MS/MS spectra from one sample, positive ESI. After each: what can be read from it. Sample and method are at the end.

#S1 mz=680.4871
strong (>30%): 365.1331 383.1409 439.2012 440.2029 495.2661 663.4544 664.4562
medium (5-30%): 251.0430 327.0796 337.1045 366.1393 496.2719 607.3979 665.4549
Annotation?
[M+NH4]+ of C42H63O4P, probably Tris(2,4-di-tert-butylphenyl)phosphate, CC(C)(C)c1ccc(OP(=O)(Oc2ccc(C(C)(C)C)cc2C(C)(C)C)Oc2ccc(C(C)(C)C)cc2C(C)(C)C)c(C(C)(C)C)c1. Estimated probability 0.81. Eluted at 8.8 min.
Chance of each structure for C42H63O4P [M+NH4]+: Tris(2,4-di-tert-butylphenyl)phosphate, CC(C)(C)c1ccc(OP(=O)(Oc2ccc(C(C)(C)C)cc2C(C)(C)C)Oc2ccc(C(C)(C)C)cc2C(C)(C)C)c(C(C)(C)C)c1: 81% | other: 19%
Annotated peaks: 251.0430 C12H12O4P+ | 383.1409 C22H24O4P+ | 439.2012 C26H32O4P+ | 495.2661 C30H40O4P+ (C12H27N lost) | 663.4544 C42H64O4P+ (NH3 lost)

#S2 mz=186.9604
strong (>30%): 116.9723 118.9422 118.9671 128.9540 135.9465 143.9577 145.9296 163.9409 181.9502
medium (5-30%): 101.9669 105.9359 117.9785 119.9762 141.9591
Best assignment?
Reads as inorganic or metal-containing ion. A better scan would help confirm this. Estimated probability 0.66. Eluted at 10.0 min.

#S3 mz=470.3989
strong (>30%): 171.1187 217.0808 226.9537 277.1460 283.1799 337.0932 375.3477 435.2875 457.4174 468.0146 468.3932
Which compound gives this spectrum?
Ion formula probably C31H52NO2+. This ion alone may not settle the call. Eluted at 8.7 min.

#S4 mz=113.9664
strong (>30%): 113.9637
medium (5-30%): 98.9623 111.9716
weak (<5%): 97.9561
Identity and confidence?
Reads as inorganic or metal-containing ion. A better scan would help confirm this. Estimated probability 0.69. Eluted at 9.9 min.

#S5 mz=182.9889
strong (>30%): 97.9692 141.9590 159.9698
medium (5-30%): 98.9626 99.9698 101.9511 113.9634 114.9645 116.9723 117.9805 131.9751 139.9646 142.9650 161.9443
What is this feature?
Reads as inorganic or metal-containing ion. Estimated probability 0.80. Eluted at 9.9 min.

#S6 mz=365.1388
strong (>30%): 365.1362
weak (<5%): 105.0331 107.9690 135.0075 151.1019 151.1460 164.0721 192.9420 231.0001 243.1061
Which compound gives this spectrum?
Ion formula probably C20H22NaO5+. A better scan would help confirm this. Eluted at 8.8 min.

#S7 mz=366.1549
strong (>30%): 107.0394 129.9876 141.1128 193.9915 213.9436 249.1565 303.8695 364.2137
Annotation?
Ion formula probably C16H25NNaO7+. This ion alone may not settle the call. Eluted at 9.6 min.

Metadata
Sample origin: Homo sapiens
MS platform: maXis
Sample: material: skin swab
Data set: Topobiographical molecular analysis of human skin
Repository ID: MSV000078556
